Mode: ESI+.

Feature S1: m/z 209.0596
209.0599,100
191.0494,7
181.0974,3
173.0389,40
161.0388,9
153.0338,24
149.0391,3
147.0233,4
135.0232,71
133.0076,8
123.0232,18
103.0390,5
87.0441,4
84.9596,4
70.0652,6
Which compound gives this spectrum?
Reads as calcium adduct ion (CaC8H13N2O2+). A better scan would help confirm this. Eluted at 2.3 min.

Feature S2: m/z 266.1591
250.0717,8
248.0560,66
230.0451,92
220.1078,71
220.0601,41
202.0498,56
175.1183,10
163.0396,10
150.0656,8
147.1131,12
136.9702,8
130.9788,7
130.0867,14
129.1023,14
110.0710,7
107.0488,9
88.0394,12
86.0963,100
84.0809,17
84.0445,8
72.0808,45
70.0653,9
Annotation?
Ion formula probably C11H24NO6+. This ion alone may not settle the call. Much of the strong signal is not assigned to this ion. Eluted at 2.4 min.

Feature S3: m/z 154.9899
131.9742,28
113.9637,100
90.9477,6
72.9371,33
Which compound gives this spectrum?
Likely inorganic or metal-containing ion. Eluted at 2.4 min.

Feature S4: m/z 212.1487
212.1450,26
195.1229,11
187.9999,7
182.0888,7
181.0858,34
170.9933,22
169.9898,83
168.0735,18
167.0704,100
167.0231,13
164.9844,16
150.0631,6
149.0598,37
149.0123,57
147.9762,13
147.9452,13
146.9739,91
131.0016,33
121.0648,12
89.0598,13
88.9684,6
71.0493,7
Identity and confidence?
Ion formula probably C8H22NO5+. This ion alone may not settle the call. Much of the strong signal is not assigned to this ion. Eluted at 2.4 min.

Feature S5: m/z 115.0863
115.0866,100 <precursor>
87.0917,14 <C4H11N2+>
58.0654,20 <C3H8N+>
56.0498,3 <C3H6N+>
Identity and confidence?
Tentatively 1,3-Dimethyl-2-imidazolidinone, CN1CCN(C)C1=O (C5H10N2O, [M+H]+). Eluted at 2.4 min.
Chance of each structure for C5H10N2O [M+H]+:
- 0.68 1,3-Dimethyl-2-imidazolidinone, CN1CCN(C)C1=O
- 0.07 1-methylpiperazin-2-one, CN1CCNCC1=O
- 0.25 other

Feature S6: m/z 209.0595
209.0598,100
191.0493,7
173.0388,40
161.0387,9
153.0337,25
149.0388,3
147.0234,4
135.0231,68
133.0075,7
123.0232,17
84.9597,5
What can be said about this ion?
Precursor loses H2O to 191.0493, 2 H2O to 173.0388. Formula candidates: C14H9O2+ (score 0.84, explains 72%). Eluted at 2.4 min.

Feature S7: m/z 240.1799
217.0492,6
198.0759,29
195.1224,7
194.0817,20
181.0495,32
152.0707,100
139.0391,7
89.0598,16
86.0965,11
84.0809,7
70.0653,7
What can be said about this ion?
Ion formula C10H26NO5+; adduct and structure open. A better scan would help confirm this. Much of the strong signal is not assigned to this ion. Eluted at 2.5 min.

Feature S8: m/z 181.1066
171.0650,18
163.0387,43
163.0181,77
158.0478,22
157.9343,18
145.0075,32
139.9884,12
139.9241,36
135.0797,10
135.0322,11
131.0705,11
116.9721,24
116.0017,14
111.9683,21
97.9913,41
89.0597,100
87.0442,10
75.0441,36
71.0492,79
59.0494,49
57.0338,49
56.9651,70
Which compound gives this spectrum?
Ion C7H17O5+, likely [M+H]+ of C7H16O5; structure open. Eluted at 2.5 min.

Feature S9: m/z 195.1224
195.1217,12 <precursor>
171.9586,6
167.0231,4
153.9483,9
149.0123,44
135.0440,11
131.9742,23
131.0016,68
113.9637,53
112.9910,38
112.9669,4
109.9587,29
107.0702,17 <C4H11O3+>
89.0597,100 <C4H9O2+>
87.0442,5 <C4H7O2+>
75.0441,6 <C3H7O2+>
71.0492,82 <C4H7O+>
59.0494,58 <C3H7O+>
57.0338,20 <C3H5O+>
Annotation?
Ion formula probably C8H19O5+. Eluted at 2.5 min.

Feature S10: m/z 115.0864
115.0866,100 <precursor>
87.0917,14 <C4H11N2+>
58.0654,21 <C3H8N+>
56.0498,3 <C3H6N+>
Best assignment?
Tentatively 1,3-Dimethyl-2-imidazolidinone, CN1CCN(C)C1=O (C5H10N2O, [M+H]+). Eluted at 2.5 min.
Chance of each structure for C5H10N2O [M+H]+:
- 0.68 1,3-Dimethyl-2-imidazolidinone, CN1CCN(C)C1=O
- 0.07 1-methylpiperazin-2-one, CN1CCNCC1=O
- 0.25 other

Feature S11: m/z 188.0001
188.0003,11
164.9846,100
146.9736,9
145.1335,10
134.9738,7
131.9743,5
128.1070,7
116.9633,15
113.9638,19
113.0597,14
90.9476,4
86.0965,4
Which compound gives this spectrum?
Likely inorganic or metal-containing ion. Eluted at 2.5 min.

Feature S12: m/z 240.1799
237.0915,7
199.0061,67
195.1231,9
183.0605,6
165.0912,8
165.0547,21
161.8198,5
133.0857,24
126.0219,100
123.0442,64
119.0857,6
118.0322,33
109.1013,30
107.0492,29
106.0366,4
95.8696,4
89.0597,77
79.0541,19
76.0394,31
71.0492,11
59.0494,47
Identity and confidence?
Ion formula C10H26NO5+; adduct and structure open. A better scan would help confirm this. Eluted at 2.6 min.

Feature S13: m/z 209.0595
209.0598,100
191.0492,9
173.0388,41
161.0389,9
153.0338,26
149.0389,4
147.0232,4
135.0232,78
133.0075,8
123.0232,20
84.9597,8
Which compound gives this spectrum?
Ion formula probably C14H9O2+. A better scan would help confirm this. Eluted at 2.6 min.

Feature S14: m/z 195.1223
153.9482,6
149.0118,8
145.0859,5 <C7H13O3+>
135.0441,4
131.9740,7
131.0015,29
113.9637,35
112.9910,34
109.9587,15
107.0703,5 <C4H11O3+>
89.0597,71 <C4H9O2+>
87.0442,5 <C4H7O2+>
73.0648,17 <C4H9O+>
71.0492,100 <C4H7O+>
59.0494,43 <C3H7O+>
57.0338,13 <C3H5O+>
What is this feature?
Ion formula probably C8H19O5+. Eluted at 2.6 min.

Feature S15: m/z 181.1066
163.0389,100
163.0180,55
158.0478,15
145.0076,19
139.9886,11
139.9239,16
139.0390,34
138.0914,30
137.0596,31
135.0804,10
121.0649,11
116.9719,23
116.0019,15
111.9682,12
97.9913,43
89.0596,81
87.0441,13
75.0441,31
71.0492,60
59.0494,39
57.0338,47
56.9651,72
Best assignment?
Ion C7H17O5+, likely [M+H]+ of C7H16O5; structure open. Much of the strong signal is not assigned to this ion. Eluted at 2.6 min.

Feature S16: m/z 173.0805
173.0808,17 <precursor>
150.0142,5
112.0280,6
99.0440,100 <C5H7O2+>
71.0492,12 <C4H7O+>
57.0338,5 <C3H5O+>
Identity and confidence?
Ion formula probably C8H13O4+. Eluted at 2.6 min.

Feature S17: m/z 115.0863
115.0865,100 <precursor>
87.0916,14 <C4H11N2+>
58.0654,20 <C3H8N+>
56.0498,3 <C3H6N+>
Identity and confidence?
Tentatively 1,3-Dimethyl-2-imidazolidinone, CN1CCN(C)C1=O (C5H10N2O, [M+H]+). Eluted at 2.6 min.
Chance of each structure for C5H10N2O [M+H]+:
- 0.68 1,3-Dimethyl-2-imidazolidinone, CN1CCN(C)C1=O
- 0.07 1-methylpiperazin-2-one, CN1CCNCC1=O
- 0.25 other

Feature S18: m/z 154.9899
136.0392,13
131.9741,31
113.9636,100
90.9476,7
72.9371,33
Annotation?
Likely inorganic or metal-containing ion. Eluted at 2.6 min.

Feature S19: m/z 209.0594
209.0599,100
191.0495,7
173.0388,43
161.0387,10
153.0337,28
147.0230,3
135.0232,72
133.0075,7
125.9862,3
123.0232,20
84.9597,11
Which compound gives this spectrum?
Ion formula probably C14H9O2+. A better scan would help confirm this. Eluted at 2.7 min.

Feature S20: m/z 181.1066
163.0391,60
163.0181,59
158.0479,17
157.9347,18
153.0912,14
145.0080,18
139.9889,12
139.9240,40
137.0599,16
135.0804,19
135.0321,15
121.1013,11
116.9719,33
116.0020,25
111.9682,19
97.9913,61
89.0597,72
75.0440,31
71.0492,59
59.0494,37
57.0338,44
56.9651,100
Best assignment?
Ion C7H17O5+, likely [M+H]+ of C7H16O5; structure open. Much of the strong signal is not assigned to this ion. Eluted at 2.7 min.

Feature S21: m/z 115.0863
115.0866,100 <precursor>
87.0917,15 <C4H11N2+>
58.0654,21 <C3H8N+>
56.0498,3 <C3H6N+>
Best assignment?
Tentatively 1,3-Dimethyl-2-imidazolidinone, CN1CCN(C)C1=O (C5H10N2O, [M+H]+). Eluted at 2.7 min.
Chance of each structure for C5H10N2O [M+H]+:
- 0.68 1,3-Dimethyl-2-imidazolidinone, CN1CCN(C)C1=O
- 0.07 1-methylpiperazin-2-one, CN1CCNCC1=O
- 0.25 other

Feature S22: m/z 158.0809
158.0813,100 <precursor>
140.0706,61 <C7H10NO2+>
135.0231,11
125.0025,34
117.9594,3
116.0900,4
115.9640,3
112.0754,4 <C6H10NO+>
106.9919,16
98.0600,19 <C5H8NO+>
97.9915,3
97.0648,3 <C6H9O+>
97.0077,7
87.0075,3 <C3H3O3+>
72.0808,50 <C4H10N+>
70.0653,4 <C4H8N+>
58.0654,7 <C3H8N+>
56.9651,9
55.0546,6 <C4H7+>
Annotation?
Ion formula C7H12NO3+; adduct and structure open. A better scan would help confirm this. Eluted at 2.7 min.
Chance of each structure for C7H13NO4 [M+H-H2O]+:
- 0.23 2-aminoheptanedioic acid, NC(CCCCC(=O)O)C(=O)O
- 0.77 other

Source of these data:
Sample origin: Ursus arctos
Mass spectrometer: Q Exactive
Extract: 50% methanol
Method: LC-MS/MS, Q Exactive, DDA
Material: feces
Project: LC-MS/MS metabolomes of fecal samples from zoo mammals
Tags: Feces
Accession: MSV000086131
